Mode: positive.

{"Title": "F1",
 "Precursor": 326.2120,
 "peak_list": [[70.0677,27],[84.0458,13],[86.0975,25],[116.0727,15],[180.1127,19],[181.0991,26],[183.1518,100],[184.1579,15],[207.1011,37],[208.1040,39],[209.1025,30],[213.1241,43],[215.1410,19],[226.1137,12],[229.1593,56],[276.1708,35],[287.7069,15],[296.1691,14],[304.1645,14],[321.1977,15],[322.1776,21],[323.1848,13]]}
Best ion formula, uncertain: C16H28N3O4+. This scan alone may not settle the call. (p = 0.70). RT = 2.1 min.
Annotated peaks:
- 84.0458 C4H6NO+
- 86.0975 C5H12N+
- 180.1127 C9H14N3O+ (C7H14O3 lost)
- 207.1011 C12H15O3+ (C4H13N3O lost)
- 213.1241 C10H17N2O3+ (C6H11NO lost)
- 276.1708 C15H22N3O2+ (CH6O2 lost)
Ranked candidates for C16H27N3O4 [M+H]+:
- 0.24 Ile-Pro-Pro, CCC(C)C(N)C(=O)N1CCCC1C(=O)N1CCCC1C(=O)O
- 0.19 Leu-Pro-Pro, CC(C)CC(N)C(=O)N1CCCC1C(=O)N1CCCC1C(=O)O
- 0.57 other

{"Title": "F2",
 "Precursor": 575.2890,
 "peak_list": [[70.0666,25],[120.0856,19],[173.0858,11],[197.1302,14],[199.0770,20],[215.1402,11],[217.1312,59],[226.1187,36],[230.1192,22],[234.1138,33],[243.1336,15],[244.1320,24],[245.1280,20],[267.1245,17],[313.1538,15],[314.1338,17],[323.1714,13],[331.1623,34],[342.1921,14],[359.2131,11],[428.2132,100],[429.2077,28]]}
Tentatively NC(=O)CCC(NC(=O)C1CCCN1C(=O)C1CCCN1C(=O)C(N)Cc1ccccc1)C(=O)NC(CO)C(=O)O or a related isomer (C27H38N6O8, [M+H]+). Likely class: Polypeptides. This scan alone may not settle the call. (p = 0.66). RT = 2.1 min.
Annotated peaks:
- 70.0666 C4H8N+
- 215.1402 C10H19N2O3+
- 226.1187 C10H16N3O3+
- 230.1192 C14H16NO2+
- 234.1138 C13H16NO3+
- 245.1280 C14H17N2O2+
Ranked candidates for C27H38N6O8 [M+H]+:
- 0.66 NC(=O)CCC(NC(=O)C1CCCN1C(=O)C1CCCN1C(=O)C(N)Cc1ccccc1)C(=O)NC(CO)C(=O)O
- 0.34 other

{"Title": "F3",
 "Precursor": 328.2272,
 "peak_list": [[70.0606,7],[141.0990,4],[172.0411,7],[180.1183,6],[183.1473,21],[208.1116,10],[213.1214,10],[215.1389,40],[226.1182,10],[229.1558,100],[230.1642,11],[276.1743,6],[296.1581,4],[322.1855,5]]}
Best ion formula, uncertain: C16H30N3O4+. This scan alone may not settle the call. (p = 0.80). RT = 2.1 min.
Annotated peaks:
- 172.0411 C10H6NO2+ (C6H24N2O2 lost)
- 183.1473 C10H19N2O+ (C6H11NO3 lost)
- 213.1214 C10H17N2O3+ (C6H13NO lost)
- 215.1389 C10H19N2O3+ (C6H11NO lost)
- 226.1182 C10H16N3O3+ (C6H14O lost)
- 229.1558 C11H21N2O3+ (C5H9NO lost)
- 230.1642 C14H20N3+ (C2H10O4 lost)
Ranked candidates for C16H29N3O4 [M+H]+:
- 0.14 CCC(C)C(NC(=O)C1CCCN1C(=O)C(N)C(C)C)C(=O)O
- 0.11 Ile-Pro-Val, CCC(C)C(N)C(=O)N1CCCC1C(=O)NC(C(=O)O)C(C)C
- 0.09 Diprotin B, CC(C)CC(NC(=O)C1CCCN1C(=O)C(N)C(C)C)C(=O)O
- 0.66 other

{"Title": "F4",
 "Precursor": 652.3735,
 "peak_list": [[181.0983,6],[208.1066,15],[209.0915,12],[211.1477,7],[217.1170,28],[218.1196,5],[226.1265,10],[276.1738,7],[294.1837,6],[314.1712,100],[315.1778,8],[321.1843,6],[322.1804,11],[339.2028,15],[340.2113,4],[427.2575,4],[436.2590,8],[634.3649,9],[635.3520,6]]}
C30H50N7O9+; most likely C30H49N7O9 as [M+H]+. No structure assigned. Likely class: Polypeptides. This scan alone may not settle the call. (p = 0.83). RT = 2.1 min.
Annotated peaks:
- 181.0983 C9H13N2O2+
- 209.0915 C10H13N2O3+
- 211.1477 C16H19+
Ranked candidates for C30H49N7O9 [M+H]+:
- 0.11 CC(C)CC(NC(=O)C1CCCN1C(=O)C(N)CCC(N)=O)C(=O)N1CCCC1C(=O)N1CCCC1C(=O)NC(C(=O)O)C(C)O (in silico)
- 0.89 other

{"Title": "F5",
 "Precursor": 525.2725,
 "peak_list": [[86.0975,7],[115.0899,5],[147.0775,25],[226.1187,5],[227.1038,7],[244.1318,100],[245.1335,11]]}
Best ion formula, uncertain: C23H37N6O8+. This scan alone may not settle the call. (p = 0.76). RT = 2.2 min.
Annotated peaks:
- 86.0975 C5H12N+
- 147.0775 C5H11N2O3+
- 226.1187 C10H16N3O3+

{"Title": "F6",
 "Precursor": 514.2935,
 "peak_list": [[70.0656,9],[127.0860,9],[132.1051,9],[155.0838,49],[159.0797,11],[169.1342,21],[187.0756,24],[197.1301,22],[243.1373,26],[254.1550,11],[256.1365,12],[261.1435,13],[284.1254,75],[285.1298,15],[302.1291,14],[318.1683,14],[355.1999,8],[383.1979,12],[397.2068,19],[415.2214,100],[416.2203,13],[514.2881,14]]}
C23H40N5O8+; most likely C23H39N5O8 as [M+H]+. No structure assigned. This scan alone may not settle the call. (p = 0.79). RT = 2.2 min.
Annotated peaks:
- 70.0656 C4H8N+
- 127.0860 C6H11N2O+
- 155.0838 C12H11+
- 159.0797 C11H11O+
- 169.1342 C9H17N2O+
- 187.0756 C12H11O2+
- 243.1373 C16H19O2+
- 254.1550 C17H20NO+
- 256.1365 C9H22NO7+
- 261.1435 C11H21N2O5+
- 284.1254 C12H18N3O5+
- 302.1291 C7H20N5O8+
- 383.1979 C22H27N2O4+ (CH13N3O4 lost)
- 397.2068 C18H29N4O6+ (C5H11NO2 lost)
- 416.2203 C22H30N3O5+ (CH10N2O3 lost)
- 514.2881 C23H40N5O8+ (precursor)

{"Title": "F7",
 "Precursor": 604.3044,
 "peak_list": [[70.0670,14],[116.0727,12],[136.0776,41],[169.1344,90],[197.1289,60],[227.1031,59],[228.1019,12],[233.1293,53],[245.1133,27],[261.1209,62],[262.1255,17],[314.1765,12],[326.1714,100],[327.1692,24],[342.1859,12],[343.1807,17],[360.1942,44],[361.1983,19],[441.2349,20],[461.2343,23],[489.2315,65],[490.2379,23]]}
Tentatively beta-casochemotide-1, CC(C)C(NC(=O)C1CCCN1C(=O)C(N)Cc1ccc(O)cc1)C(=O)NC(CCC(=O)O)C(=O)N1CCCC1C(=O)O or a related isomer (C29H41N5O9, [M+H]+). Likely class: Polypeptides. This scan alone may not settle the call. (p = 0.51). RT = 2.2 min.
Annotated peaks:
- 70.0670 C4H8N+
- 169.1344 C9H17N2O+
- 197.1289 C10H17N2O2+
- 227.1031 C10H15N2O4+
- 228.1019 C14H14NO2+
- 233.1293 C13H17N2O2+
- 245.1133 C10H17N2O5+
- 314.1765 C19H24NO3+
- 342.1859 C12H28N3O8+
- 343.1807 C11H27N4O8+
- 461.2343 C23H33N4O6+ (C6H9NO3 lost)
- 489.2315 C24H33N4O7+ (C5H9NO2 lost)
Ranked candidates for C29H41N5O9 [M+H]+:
- 0.37 beta-casochemotide-1, CC(C)C(NC(=O)C1CCCN1C(=O)C(N)Cc1ccc(O)cc1)C(=O)NC(CCC(=O)O)C(=O)N1CCCC1C(=O)O
- 0.63 other

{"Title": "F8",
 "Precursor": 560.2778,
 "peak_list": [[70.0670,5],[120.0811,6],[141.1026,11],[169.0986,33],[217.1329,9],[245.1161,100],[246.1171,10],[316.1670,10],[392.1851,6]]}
[M+H]+ of C27H37N5O8; probably CC(N)C(=O)N1CCCC1C(=O)NC(Cc1ccccc1)C(=O)N1CCCC1C(=O)NC(CCC(=O)O)C(=O)O or a near isomer. Likely class: Polypeptides. (p = 0.77). RT = 2.3 min.
Annotated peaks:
- 70.0670 C4H8N+
- 120.0811 C8H10N+
- 141.1026 C7H13N2O+
- 169.0986 C8H13N2O2+
- 217.1329 C13H17N2O+
- 245.1161 C15H17O3+
Ranked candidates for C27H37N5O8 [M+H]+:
- 0.77 CC(N)C(=O)N1CCCC1C(=O)NC(Cc1ccccc1)C(=O)N1CCCC1C(=O)NC(CCC(=O)O)C(=O)O
- 0.23 other

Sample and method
Organism: Pseudomonas aeruginosa
Mass spectrometer: microTOF LC
Strain: PA14
Extract: ethyl acetate/methanol
Genotype: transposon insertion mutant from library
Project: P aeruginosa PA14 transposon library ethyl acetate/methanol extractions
